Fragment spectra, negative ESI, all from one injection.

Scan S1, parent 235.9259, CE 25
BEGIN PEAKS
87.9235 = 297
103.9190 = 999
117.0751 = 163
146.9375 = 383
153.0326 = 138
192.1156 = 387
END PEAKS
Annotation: Likely inorganic or metal-containing ion. Confidence 0.80. Elutes at 689 s.

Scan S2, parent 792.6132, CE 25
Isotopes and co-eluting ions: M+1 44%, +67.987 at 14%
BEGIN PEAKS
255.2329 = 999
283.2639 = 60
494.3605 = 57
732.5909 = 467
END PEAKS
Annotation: Tentatively the lipid PC O-34:0 (C42H86NO7P, [M+HCOO]-). Confidence 0.68. Elutes at 692 s.
Peaks: 255.2329 C16H31O2-; 283.2639 C18H35O2-; 494.3605 C25H53NO6P-; 732.5909 C41H83NO7P-

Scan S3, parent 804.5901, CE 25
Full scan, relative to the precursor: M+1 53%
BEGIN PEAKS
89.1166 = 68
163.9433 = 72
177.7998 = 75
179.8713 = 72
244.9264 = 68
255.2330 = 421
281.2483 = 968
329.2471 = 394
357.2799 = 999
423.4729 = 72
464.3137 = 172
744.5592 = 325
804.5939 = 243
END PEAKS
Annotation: Ion C47H83NO7P-, likely [M-H]- of C47H84NO7P; structure open. This scan alone may not settle the call. Confidence 0.92. Elutes at 692 s.
Peaks: 255.2330 C16H31O2-; 281.2483 C18H33O2-; 357.2799 C24H37O2-; 464.3137 C23H47NO6P-; 804.5939 C47H83NO7P- (precursor)

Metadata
Instrument: Thermo Q Exactive Orbitrap
Preparation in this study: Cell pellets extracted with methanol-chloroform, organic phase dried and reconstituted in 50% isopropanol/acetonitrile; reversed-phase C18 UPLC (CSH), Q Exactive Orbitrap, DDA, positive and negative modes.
Run details: run type: pooled QC; method: negative ion mode; sample source: Renal cancer cells (RCC4) Factor Value[Ion; chromatography: Reversed phase; ACQUITY UPLC CSH C18 (150 x 2.1mm,1.7um)
Title: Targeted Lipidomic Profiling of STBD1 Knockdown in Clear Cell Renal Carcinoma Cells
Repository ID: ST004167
